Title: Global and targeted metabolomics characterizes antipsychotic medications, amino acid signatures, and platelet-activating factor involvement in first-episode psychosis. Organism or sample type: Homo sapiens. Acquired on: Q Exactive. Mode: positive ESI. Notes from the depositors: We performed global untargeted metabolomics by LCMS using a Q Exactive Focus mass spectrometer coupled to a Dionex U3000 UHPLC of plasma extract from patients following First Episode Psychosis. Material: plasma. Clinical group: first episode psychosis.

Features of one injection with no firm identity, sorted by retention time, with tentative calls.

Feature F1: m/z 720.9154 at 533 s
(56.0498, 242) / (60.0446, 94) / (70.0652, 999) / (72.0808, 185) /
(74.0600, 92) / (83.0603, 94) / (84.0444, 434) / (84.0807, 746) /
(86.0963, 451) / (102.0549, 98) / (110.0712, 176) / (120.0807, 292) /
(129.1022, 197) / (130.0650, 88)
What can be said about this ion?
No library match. No confident formula. Fragments with one fitting formula: 130.0650 C9H8N+, 129.1022 C6H13N2O+, 120.0807 C8H10N+, 110.0712 C5H8N3+, 102.0549 C4H8NO2+, 86.0963 C5H12N+, 84.0807 C5H10N+, 84.0444 C4H6NO+, 83.0603 C4H7N2+, 74.0600 C3H8NO+, 72.0808 C4H10N+, 70.0652 C4H8N+, 60.0446 C2H6NO+, 56.0498 C3H6N+. Often a marker: 120.0807 (phenylalanine immonium), 110.0712 (histidine immonium), 86.0963 (leucine or isoleucine immonium); isomers are possible.

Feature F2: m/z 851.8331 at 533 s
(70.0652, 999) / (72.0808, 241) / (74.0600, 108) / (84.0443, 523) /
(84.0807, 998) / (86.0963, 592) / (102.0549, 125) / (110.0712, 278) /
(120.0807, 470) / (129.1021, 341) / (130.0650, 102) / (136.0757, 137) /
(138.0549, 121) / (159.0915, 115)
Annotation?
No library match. No confident formula. Fragments with one fitting formula: 159.0915 C10H11N2+, 138.0549 C7H8NO2+, 136.0757 C8H10NO+, 130.0650 C9H8N+, 129.1021 C6H13N2O+, 120.0807 C8H10N+, 110.0712 C5H8N3+, 102.0549 C4H8NO2+, 86.0963 C5H12N+, 84.0807 C5H10N+, 84.0443 C4H6NO+, 74.0600 C3H8NO+, 72.0808 C4H10N+, 70.0652 C4H8N+. Often a marker: 120.0807 (phenylalanine immonium), 110.0712 (histidine immonium), 86.0963 (leucine or isoleucine immonium); isomers are possible.

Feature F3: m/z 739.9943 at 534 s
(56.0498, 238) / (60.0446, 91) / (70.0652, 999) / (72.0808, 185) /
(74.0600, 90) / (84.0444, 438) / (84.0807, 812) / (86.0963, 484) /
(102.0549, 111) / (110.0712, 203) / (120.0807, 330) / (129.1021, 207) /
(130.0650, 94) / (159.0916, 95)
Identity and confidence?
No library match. No confident formula. Fragments with one fitting formula: 159.0916 C10H11N2+, 130.0650 C9H8N+, 129.1021 C6H13N2O+, 120.0807 C8H10N+, 110.0712 C5H8N3+, 102.0549 C4H8NO2+, 86.0963 C5H12N+, 84.0807 C5H10N+, 84.0444 C4H6NO+, 74.0600 C3H8NO+, 72.0808 C4H10N+, 70.0652 C4H8N+, 60.0446 C2H6NO+, 56.0498 C3H6N+. Often a marker: 120.0807 (phenylalanine immonium), 110.0712 (histidine immonium), 86.0963 (leucine or isoleucine immonium); isomers are possible.

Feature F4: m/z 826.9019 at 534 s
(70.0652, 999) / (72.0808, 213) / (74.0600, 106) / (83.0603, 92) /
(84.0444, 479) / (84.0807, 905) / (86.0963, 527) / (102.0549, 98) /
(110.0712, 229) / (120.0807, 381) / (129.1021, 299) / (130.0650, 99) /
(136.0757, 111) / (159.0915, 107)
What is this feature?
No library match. No confident formula. Fragments with one fitting formula: 159.0915 C10H11N2+, 136.0757 C8H10NO+, 130.0650 C9H8N+, 129.1021 C6H13N2O+, 120.0807 C8H10N+, 110.0712 C5H8N3+, 102.0549 C4H8NO2+, 86.0963 C5H12N+, 84.0807 C5H10N+, 84.0444 C4H6NO+, 83.0603 C4H7N2+, 74.0600 C3H8NO+, 72.0808 C4H10N+, 70.0652 C4H8N+. Often a marker: 120.0807 (phenylalanine immonium), 110.0712 (histidine immonium), 86.0963 (leucine or isoleucine immonium); isomers are possible.

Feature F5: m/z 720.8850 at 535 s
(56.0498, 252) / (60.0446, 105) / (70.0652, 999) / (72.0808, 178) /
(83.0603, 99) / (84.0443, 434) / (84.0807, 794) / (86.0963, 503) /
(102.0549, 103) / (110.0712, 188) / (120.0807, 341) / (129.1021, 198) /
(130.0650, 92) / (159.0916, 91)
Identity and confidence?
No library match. No confident formula. Fragments with one fitting formula: 159.0916 C10H11N2+, 130.0650 C9H8N+, 129.1021 C6H13N2O+, 120.0807 C8H10N+, 110.0712 C5H8N3+, 102.0549 C4H8NO2+, 86.0963 C5H12N+, 84.0807 C5H10N+, 84.0443 C4H6NO+, 83.0603 C4H7N2+, 72.0808 C4H10N+, 70.0652 C4H8N+, 60.0446 C2H6NO+, 56.0498 C3H6N+. Often a marker: 120.0807 (phenylalanine immonium), 110.0712 (histidine immonium), 86.0963 (leucine or isoleucine immonium); isomers are possible.

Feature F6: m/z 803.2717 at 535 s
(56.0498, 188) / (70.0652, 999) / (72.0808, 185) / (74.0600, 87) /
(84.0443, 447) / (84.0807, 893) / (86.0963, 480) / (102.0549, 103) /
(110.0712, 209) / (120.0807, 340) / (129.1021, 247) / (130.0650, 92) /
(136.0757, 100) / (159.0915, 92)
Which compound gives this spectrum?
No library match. No confident formula. Fragments with one fitting formula: 159.0915 C10H11N2+, 136.0757 C8H10NO+, 130.0650 C9H8N+, 129.1021 C6H13N2O+, 120.0807 C8H10N+, 110.0712 C5H8N3+, 102.0549 C4H8NO2+, 86.0963 C5H12N+, 84.0807 C5H10N+, 84.0443 C4H6NO+, 74.0600 C3H8NO+, 72.0808 C4H10N+, 70.0652 C4H8N+, 56.0498 C3H6N+. Often a marker: 120.0807 (phenylalanine immonium), 110.0712 (histidine immonium), 86.0963 (leucine or isoleucine immonium); isomers are possible.

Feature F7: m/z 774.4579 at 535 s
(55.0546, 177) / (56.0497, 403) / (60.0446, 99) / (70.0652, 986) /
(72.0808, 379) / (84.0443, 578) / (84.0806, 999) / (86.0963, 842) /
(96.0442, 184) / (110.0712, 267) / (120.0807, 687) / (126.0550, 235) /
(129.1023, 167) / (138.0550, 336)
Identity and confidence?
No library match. No confident formula. Fragments with one fitting formula: 138.0550 C7H8NO2+, 129.1023 C6H13N2O+, 126.0550 C6H8NO2+, 120.0807 C8H10N+, 110.0712 C5H8N3+, 86.0963 C5H12N+, 84.0806 C5H10N+, 84.0443 C4H6NO+, 72.0808 C4H10N+, 70.0652 C4H8N+, 60.0446 C2H6NO+, 56.0497 C3H6N+, 55.0546 C4H7+. Often a marker: 120.0807 (phenylalanine immonium), 110.0712 (histidine immonium), 86.0963 (leucine or isoleucine immonium); isomers are possible.

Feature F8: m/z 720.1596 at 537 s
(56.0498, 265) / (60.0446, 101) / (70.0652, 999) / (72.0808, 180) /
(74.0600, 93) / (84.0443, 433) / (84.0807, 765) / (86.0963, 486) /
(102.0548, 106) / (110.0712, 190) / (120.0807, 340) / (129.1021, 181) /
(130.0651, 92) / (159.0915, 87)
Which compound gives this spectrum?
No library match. Candidate ion formulas, none certain: C20H38N3O23S+ (score 0.88, explains 100%). If C20H38N3O23S+: peaks explained: 159.0915 C10H11N2+, 130.0651 C9H8N+, 129.1021 C6H13N2O+, 120.0807 C8H10N+, 110.0712 C5H8N3+, 102.0548 C4H8NO2+, 86.0963 C5H12N+, 84.0807 C5H10N+, 84.0443 C4H6NO+, 74.0600 C3H8NO+, 72.0808 C4H10N+, 70.0652 C4H8N+, 60.0446 C2H6NO+, 56.0498 C3H6N+.

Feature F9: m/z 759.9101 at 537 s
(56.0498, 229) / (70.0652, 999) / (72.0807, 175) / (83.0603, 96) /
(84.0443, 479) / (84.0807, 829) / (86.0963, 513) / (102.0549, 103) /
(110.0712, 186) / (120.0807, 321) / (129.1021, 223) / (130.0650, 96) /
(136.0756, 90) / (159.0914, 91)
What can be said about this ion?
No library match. No confident formula. Fragments with one fitting formula: 159.0914 C10H11N2+, 136.0756 C8H10NO+, 130.0650 C9H8N+, 129.1021 C6H13N2O+, 120.0807 C8H10N+, 110.0712 C5H8N3+, 102.0549 C4H8NO2+, 86.0963 C5H12N+, 84.0807 C5H10N+, 84.0443 C4H6NO+, 83.0603 C4H7N2+, 72.0807 C4H10N+, 70.0652 C4H8N+, 56.0498 C3H6N+. Often a marker: 120.0807 (phenylalanine immonium), 110.0712 (histidine immonium), 84.0807 (lysine or pipecolate immonium); isomers are possible.

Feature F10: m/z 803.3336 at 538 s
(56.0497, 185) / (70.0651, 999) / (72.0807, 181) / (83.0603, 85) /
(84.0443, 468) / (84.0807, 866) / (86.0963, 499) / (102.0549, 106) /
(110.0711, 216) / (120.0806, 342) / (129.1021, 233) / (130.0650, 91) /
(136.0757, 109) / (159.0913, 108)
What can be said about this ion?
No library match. No confident formula. Fragments with one fitting formula: 159.0913 C10H11N2+, 136.0757 C8H10NO+, 130.0650 C9H8N+, 120.0806 C8H10N+, 110.0711 C5H8N3+, 102.0549 C4H8NO2+, 86.0963 C5H12N+, 84.0807 C5H10N+, 84.0443 C4H6NO+, 83.0603 C4H7N2+, 72.0807 C4H10N+, 70.0651 C4H8N+, 56.0497 C3H6N+. Often a marker: 120.0806 (phenylalanine immonium), 110.0711 (histidine immonium), 86.0963 (leucine or isoleucine immonium); isomers are possible.

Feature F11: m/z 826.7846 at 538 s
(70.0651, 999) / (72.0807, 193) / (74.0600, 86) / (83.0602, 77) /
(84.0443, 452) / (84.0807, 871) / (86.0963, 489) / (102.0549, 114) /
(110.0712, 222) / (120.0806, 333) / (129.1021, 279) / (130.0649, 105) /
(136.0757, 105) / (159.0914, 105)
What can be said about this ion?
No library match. No confident formula. Fragments with one fitting formula: 159.0914 C10H11N2+, 136.0757 C8H10NO+, 130.0649 C9H8N+, 129.1021 C6H13N2O+, 120.0806 C8H10N+, 110.0712 C5H8N3+, 102.0549 C4H8NO2+, 86.0963 C5H12N+, 84.0807 C5H10N+, 84.0443 C4H6NO+, 83.0602 C4H7N2+, 74.0600 C3H8NO+, 72.0807 C4H10N+, 70.0651 C4H8N+. Often a marker: 120.0806 (phenylalanine immonium), 110.0712 (histidine immonium), 86.0963 (leucine or isoleucine immonium); isomers are possible.

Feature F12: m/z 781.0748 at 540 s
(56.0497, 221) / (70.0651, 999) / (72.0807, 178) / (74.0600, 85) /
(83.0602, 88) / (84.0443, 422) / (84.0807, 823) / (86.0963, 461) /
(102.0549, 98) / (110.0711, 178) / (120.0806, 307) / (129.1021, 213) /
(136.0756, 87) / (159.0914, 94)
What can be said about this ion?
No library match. No confident formula. Fragments with one fitting formula: 159.0914 C10H11N2+, 136.0756 C8H10NO+, 120.0806 C8H10N+, 110.0711 C5H8N3+, 102.0549 C4H8NO2+, 86.0963 C5H12N+, 84.0807 C5H10N+, 84.0443 C4H6NO+, 83.0602 C4H7N2+, 74.0600 C3H8NO+, 72.0807 C4H10N+, 70.0651 C4H8N+, 56.0497 C3H6N+. Often a marker: 120.0806 (phenylalanine immonium), 110.0711 (histidine immonium), 86.0963 (leucine or isoleucine immonium); isomers are possible.

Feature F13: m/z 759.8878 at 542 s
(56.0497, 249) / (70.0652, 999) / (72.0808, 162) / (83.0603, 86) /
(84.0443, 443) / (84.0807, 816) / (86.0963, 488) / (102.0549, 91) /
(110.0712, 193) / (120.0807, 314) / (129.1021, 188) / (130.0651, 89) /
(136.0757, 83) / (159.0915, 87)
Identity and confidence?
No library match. No confident formula. Fragments with one fitting formula: 159.0915 C10H11N2+, 136.0757 C8H10NO+, 130.0651 C9H8N+, 129.1021 C6H13N2O+, 120.0807 C8H10N+, 110.0712 C5H8N3+, 102.0549 C4H8NO2+, 86.0963 C5H12N+, 84.0807 C5H10N+, 84.0443 C4H6NO+, 83.0603 C4H7N2+, 72.0808 C4H10N+, 70.0652 C4H8N+, 56.0497 C3H6N+. Often a marker: 120.0807 (phenylalanine immonium), 110.0712 (histidine immonium), 84.0807 (lysine or pipecolate immonium); isomers are possible.

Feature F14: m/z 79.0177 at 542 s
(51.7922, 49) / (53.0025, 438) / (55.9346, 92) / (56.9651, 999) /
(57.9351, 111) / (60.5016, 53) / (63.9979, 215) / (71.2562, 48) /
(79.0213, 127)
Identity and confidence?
Ion formula C5H3O+; adduct and structure open. May be an in-source fragment. Some main peaks are unassigned, so the spectrum may be mixed.

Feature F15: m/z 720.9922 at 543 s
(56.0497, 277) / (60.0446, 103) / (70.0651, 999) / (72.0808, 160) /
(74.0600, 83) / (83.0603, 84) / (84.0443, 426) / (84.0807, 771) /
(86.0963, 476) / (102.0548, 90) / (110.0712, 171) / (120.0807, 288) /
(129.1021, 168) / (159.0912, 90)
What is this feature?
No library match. No confident formula. Fragments with one fitting formula: 159.0912 C10H11N2+, 129.1021 C6H13N2O+, 120.0807 C8H10N+, 110.0712 C5H8N3+, 102.0548 C4H8NO2+, 86.0963 C5H12N+, 84.0807 C5H10N+, 84.0443 C4H6NO+, 83.0603 C4H7N2+, 74.0600 C3H8NO+, 72.0808 C4H10N+, 70.0651 C4H8N+, 60.0446 C2H6NO+, 56.0497 C3H6N+. Often a marker: 120.0807 (phenylalanine immonium), 110.0712 (histidine immonium), 86.0963 (leucine or isoleucine immonium); isomers are possible.

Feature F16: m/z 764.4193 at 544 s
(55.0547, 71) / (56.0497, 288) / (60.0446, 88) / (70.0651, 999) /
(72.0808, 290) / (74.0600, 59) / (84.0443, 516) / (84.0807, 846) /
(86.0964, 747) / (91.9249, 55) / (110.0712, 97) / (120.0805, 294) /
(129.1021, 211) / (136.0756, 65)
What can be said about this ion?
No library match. No confident formula. Fragments with one fitting formula: 136.0756 C8H10NO+, 120.0805 C8H10N+, 110.0712 C5H8N3+, 86.0964 C5H12N+, 84.0807 C5H10N+, 84.0443 C4H6NO+, 74.0600 C3H8NO+, 72.0808 C4H10N+, 70.0651 C4H8N+, 60.0446 C2H6NO+, 56.0497 C3H6N+, 55.0547 C4H7+. Often a marker: 120.0805 (phenylalanine immonium), 86.0964 (leucine or isoleucine immonium), 84.0807 (lysine or pipecolate immonium); isomers are possible.

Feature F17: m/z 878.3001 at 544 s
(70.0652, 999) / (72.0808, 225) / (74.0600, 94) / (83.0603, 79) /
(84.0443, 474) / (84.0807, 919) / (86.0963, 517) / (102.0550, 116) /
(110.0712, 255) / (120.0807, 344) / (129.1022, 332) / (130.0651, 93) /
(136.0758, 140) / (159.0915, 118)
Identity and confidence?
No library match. No confident formula. Fragments with one fitting formula: 159.0915 C10H11N2+, 136.0758 C8H10NO+, 130.0651 C9H8N+, 129.1022 C6H13N2O+, 120.0807 C8H10N+, 110.0712 C5H8N3+, 102.0550 C4H8NO2+, 86.0963 C5H12N+, 84.0807 C5H10N+, 84.0443 C4H6NO+, 83.0603 C4H7N2+, 74.0600 C3H8NO+, 72.0808 C4H10N+, 70.0652 C4H8N+. Often a marker: 120.0807 (phenylalanine immonium), 110.0712 (histidine immonium), 86.0963 (leucine or isoleucine immonium); isomers are possible.

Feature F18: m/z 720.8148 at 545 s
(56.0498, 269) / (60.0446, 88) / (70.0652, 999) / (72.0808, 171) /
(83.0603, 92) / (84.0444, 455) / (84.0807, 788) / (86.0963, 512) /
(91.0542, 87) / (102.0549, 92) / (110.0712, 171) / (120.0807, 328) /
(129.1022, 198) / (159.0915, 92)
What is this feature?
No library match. No confident formula. Fragments with one fitting formula: 159.0915 C10H11N2+, 129.1022 C6H13N2O+, 120.0807 C8H10N+, 110.0712 C5H8N3+, 102.0549 C4H8NO2+, 91.0542 C7H7+, 86.0963 C5H12N+, 84.0807 C5H10N+, 84.0444 C4H6NO+, 83.0603 C4H7N2+, 72.0808 C4H10N+, 70.0652 C4H8N+, 60.0446 C2H6NO+, 56.0498 C3H6N+. Often a marker: 120.0807 (phenylalanine immonium), 110.0712 (histidine immonium), 86.0963 (leucine or isoleucine immonium); isomers are possible.

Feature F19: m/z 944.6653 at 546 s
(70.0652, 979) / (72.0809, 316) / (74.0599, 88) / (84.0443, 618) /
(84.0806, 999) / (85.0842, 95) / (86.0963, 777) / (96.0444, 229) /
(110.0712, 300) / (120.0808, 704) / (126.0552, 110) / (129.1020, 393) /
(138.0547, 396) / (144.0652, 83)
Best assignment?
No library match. No confident formula. Fragments with one fitting formula: 144.0652 C6H10NO3+, 126.0552 C6H8NO2+, 120.0808 C8H10N+, 110.0712 C5H8N3+, 96.0444 C5H6NO+, 86.0963 C5H12N+, 84.0806 C5H10N+, 84.0443 C4H6NO+, 74.0599 C3H8NO+, 72.0809 C4H10N+, 70.0652 C4H8N+. Often a marker: 120.0808 (phenylalanine immonium), 110.0712 (histidine immonium), 86.0963 (leucine or isoleucine immonium); isomers are possible.

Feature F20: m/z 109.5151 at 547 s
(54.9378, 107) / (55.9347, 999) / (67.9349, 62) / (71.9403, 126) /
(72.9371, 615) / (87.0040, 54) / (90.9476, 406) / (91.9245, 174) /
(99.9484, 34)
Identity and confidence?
Reads as inorganic or metal-containing ion. (p = 0.80)

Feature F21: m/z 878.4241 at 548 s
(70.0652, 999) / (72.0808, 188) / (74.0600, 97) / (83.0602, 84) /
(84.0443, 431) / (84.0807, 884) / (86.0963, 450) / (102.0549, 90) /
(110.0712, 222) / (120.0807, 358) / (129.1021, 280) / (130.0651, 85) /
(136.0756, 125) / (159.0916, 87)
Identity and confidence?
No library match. No confident formula. Fragments with one fitting formula: 159.0916 C10H11N2+, 136.0756 C8H10NO+, 130.0651 C9H8N+, 129.1021 C6H13N2O+, 120.0807 C8H10N+, 110.0712 C5H8N3+, 102.0549 C4H8NO2+, 86.0963 C5H12N+, 84.0807 C5H10N+, 84.0443 C4H6NO+, 83.0602 C4H7N2+, 74.0600 C3H8NO+, 72.0808 C4H10N+, 70.0652 C4H8N+. Often a marker: 120.0807 (phenylalanine immonium), 110.0712 (histidine immonium), 86.0963 (leucine or isoleucine immonium); isomers are possible.

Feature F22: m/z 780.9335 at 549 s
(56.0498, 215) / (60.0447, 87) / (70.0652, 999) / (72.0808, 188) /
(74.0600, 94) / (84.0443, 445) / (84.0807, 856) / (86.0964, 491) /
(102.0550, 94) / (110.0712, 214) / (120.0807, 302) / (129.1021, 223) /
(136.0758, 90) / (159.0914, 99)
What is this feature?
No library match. No confident formula. Fragments with one fitting formula: 159.0914 C10H11N2+, 136.0758 C8H10NO+, 129.1021 C6H13N2O+, 120.0807 C8H10N+, 110.0712 C5H8N3+, 102.0550 C4H8NO2+, 86.0964 C5H12N+, 84.0807 C5H10N+, 84.0443 C4H6NO+, 74.0600 C3H8NO+, 72.0808 C4H10N+, 70.0652 C4H8N+, 60.0447 C2H6NO+, 56.0498 C3H6N+. Often a marker: 120.0807 (phenylalanine immonium), 110.0712 (histidine immonium), 86.0964 (leucine or isoleucine immonium); isomers are possible.

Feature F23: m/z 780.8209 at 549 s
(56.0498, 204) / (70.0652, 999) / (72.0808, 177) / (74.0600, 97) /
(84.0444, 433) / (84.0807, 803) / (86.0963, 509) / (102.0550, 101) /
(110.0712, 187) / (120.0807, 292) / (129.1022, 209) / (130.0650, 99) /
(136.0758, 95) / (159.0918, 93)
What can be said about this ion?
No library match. No confident formula. Fragments with one fitting formula: 159.0918 C10H11N2+, 136.0758 C8H10NO+, 130.0650 C9H8N+, 129.1022 C6H13N2O+, 120.0807 C8H10N+, 110.0712 C5H8N3+, 102.0550 C4H8NO2+, 86.0963 C5H12N+, 84.0807 C5H10N+, 84.0444 C4H6NO+, 74.0600 C3H8NO+, 72.0808 C4H10N+, 70.0652 C4H8N+, 56.0498 C3H6N+. Often a marker: 120.0807 (phenylalanine immonium), 110.0712 (histidine immonium), 86.0963 (leucine or isoleucine immonium); isomers are possible.

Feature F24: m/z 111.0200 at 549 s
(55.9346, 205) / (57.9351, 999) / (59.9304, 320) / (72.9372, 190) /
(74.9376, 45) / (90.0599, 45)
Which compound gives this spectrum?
Reads as inorganic or metal-containing ion. (p = 0.80)

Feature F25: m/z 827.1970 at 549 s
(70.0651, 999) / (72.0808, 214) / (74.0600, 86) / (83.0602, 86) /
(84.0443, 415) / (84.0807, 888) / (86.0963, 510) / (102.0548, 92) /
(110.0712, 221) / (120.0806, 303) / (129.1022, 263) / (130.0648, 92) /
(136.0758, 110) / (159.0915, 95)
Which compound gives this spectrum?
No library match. No confident formula. Fragments with one fitting formula: 159.0915 C10H11N2+, 136.0758 C8H10NO+, 130.0648 C9H8N+, 129.1022 C6H13N2O+, 120.0806 C8H10N+, 110.0712 C5H8N3+, 102.0548 C4H8NO2+, 86.0963 C5H12N+, 84.0807 C5H10N+, 84.0443 C4H6NO+, 83.0602 C4H7N2+, 74.0600 C3H8NO+, 72.0808 C4H10N+, 70.0651 C4H8N+. Often a marker: 120.0806 (phenylalanine immonium), 110.0712 (histidine immonium), 86.0963 (leucine or isoleucine immonium); isomers are possible.

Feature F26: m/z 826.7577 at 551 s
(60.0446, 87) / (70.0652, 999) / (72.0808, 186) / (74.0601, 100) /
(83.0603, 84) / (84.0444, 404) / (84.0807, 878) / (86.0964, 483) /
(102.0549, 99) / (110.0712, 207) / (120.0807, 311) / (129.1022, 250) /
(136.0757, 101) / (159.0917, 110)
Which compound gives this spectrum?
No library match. No confident formula. Fragments with one fitting formula: 159.0917 C10H11N2+, 136.0757 C8H10NO+, 129.1022 C6H13N2O+, 120.0807 C8H10N+, 110.0712 C5H8N3+, 102.0549 C4H8NO2+, 86.0964 C5H12N+, 84.0807 C5H10N+, 84.0444 C4H6NO+, 83.0603 C4H7N2+, 74.0601 C3H8NO+, 72.0808 C4H10N+, 70.0652 C4H8N+, 60.0446 C2H6NO+. Often a marker: 120.0807 (phenylalanine immonium), 110.0712 (histidine immonium), 86.0964 (leucine or isoleucine immonium); isomers are possible.

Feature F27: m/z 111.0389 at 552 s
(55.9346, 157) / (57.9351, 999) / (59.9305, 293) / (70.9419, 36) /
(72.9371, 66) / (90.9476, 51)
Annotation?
Reads as inorganic or metal-containing ion. (p = 0.80)

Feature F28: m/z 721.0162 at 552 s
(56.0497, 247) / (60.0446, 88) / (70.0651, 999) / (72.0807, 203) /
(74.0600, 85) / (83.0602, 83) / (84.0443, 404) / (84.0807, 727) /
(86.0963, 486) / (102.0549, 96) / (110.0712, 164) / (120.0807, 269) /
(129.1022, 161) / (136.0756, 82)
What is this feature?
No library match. No confident formula. Fragments with one fitting formula: 136.0756 C8H10NO+, 129.1022 C6H13N2O+, 120.0807 C8H10N+, 110.0712 C5H8N3+, 102.0549 C4H8NO2+, 86.0963 C5H12N+, 84.0807 C5H10N+, 84.0443 C4H6NO+, 83.0602 C4H7N2+, 74.0600 C3H8NO+, 72.0807 C4H10N+, 70.0651 C4H8N+, 60.0446 C2H6NO+, 56.0497 C3H6N+. Often a marker: 120.0807 (phenylalanine immonium), 110.0712 (histidine immonium), 86.0963 (leucine or isoleucine immonium); isomers are possible.

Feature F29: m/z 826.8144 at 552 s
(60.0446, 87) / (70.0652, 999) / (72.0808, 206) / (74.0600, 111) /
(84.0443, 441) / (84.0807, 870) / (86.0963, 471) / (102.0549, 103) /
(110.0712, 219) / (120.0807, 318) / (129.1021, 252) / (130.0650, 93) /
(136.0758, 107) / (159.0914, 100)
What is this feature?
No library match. No confident formula. Fragments with one fitting formula: 159.0914 C10H11N2+, 136.0758 C8H10NO+, 130.0650 C9H8N+, 129.1021 C6H13N2O+, 120.0807 C8H10N+, 110.0712 C5H8N3+, 102.0549 C4H8NO2+, 86.0963 C5H12N+, 84.0807 C5H10N+, 84.0443 C4H6NO+, 74.0600 C3H8NO+, 72.0808 C4H10N+, 70.0652 C4H8N+, 60.0446 C2H6NO+. Often a marker: 120.0807 (phenylalanine immonium), 110.0712 (histidine immonium), 86.0963 (leucine or isoleucine immonium); isomers are possible.
